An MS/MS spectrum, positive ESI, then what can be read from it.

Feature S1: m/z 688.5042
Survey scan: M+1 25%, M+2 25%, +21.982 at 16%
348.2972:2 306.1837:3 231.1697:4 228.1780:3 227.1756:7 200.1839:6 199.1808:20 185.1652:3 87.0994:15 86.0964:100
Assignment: Best ion formula, uncertain: C34H67N6O8+. The selected precursor is its M+1 isotope peak. (p = 0.78). RT = 1.0 min Collision energy 50.

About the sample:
Species: Escherichia coli
Mass spectrometer: Thermo Orbitrap Exploris 240
Time: 4 h
Material: culture supernatant
Strain: clinical isolate
Dose: 4x MIC
Data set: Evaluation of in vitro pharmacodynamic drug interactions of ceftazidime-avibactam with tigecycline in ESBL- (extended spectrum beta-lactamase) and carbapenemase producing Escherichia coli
